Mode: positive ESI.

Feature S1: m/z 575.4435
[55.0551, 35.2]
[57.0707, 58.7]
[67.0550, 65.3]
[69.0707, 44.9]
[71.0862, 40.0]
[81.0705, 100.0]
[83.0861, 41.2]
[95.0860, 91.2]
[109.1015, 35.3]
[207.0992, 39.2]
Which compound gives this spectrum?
Small ions: 109.1015 C8H13+, 95.0860 C7H11+, 83.0861 C6H11+, 81.0705 C6H9+, 71.0862 C5H11+. It comes off at 20.9 min.

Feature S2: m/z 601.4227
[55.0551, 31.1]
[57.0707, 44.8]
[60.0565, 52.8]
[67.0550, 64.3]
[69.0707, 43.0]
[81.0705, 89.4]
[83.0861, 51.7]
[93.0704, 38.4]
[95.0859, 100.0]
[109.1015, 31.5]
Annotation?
Small ions: 109.1015 C8H13+, 95.0859 C7H11+, 93.0704 C7H9+, 83.0861 C6H11+, 81.0705 C6H9+, 67.0550 C5H7+. Ranked ion formulas (unconfirmed): C33H62O7P+ 0.28. It comes off at 20.9 min.

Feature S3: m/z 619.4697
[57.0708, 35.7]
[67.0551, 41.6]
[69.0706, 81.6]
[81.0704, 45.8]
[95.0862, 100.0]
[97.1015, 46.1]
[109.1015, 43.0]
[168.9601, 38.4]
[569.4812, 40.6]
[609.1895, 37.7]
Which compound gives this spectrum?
Best ion formula, uncertain: C41H63O4+. This scan alone may not settle the call. Estimated probability 0.52. It comes off at 20.9 min.
Fragment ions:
m/z 109.1015 C8H13+
m/z 97.1015 C7H13+
m/z 95.0862 C7H11+
m/z 81.0704 C6H9+
m/z 69.0706 C5H9+
m/z 67.0551 C5H7+
m/z 57.0708 C4H9+

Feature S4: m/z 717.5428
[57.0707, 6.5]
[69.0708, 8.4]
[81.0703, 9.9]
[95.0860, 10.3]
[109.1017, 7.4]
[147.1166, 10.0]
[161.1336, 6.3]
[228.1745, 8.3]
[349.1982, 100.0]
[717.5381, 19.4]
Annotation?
Best ion formula, uncertain: C45H74NaO5+. It comes off at 21.0 min.

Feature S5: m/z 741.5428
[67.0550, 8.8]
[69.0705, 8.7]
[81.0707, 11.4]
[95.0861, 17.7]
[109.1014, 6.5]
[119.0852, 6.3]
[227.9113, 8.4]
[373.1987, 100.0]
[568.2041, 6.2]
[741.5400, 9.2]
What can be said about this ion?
Small ions: 109.1014 C8H13+, 95.0861 C7H11+, 69.0705 C5H9+. It comes off at 21.0 min.

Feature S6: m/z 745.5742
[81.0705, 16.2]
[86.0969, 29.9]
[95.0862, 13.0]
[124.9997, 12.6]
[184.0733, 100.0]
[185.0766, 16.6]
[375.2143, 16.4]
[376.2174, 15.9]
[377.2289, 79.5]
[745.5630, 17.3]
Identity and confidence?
Small ions: 95.0862 C7H11+, 86.0969 C5H12N+, 81.0705 C6H9+. It comes off at 21.0 min.

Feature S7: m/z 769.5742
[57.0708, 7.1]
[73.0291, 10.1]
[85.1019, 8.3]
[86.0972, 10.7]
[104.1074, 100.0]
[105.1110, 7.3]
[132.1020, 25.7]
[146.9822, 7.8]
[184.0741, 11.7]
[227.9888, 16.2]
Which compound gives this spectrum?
Small ions: 132.1020 C6H14NO2+, 104.1074 C5H14NO+, 86.0972 C5H12N+, 85.1019 C6H13+, 73.0291 C3H5O2+. It comes off at 21.0 min.

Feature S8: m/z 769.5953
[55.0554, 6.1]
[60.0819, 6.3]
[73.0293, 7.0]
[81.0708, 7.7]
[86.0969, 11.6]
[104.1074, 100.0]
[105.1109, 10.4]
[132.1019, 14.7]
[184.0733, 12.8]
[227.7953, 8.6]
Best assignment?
Small ions: 104.1074 C5H14NO+, 86.0969 C5H12N+. It comes off at 21.0 min.

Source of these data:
Organism: Homo sapiens
Instrument: Q Exactive Plus
Run details: extract: MTBE/methanol; clinical group: lean, no diabetes; material: blood plasma
Title: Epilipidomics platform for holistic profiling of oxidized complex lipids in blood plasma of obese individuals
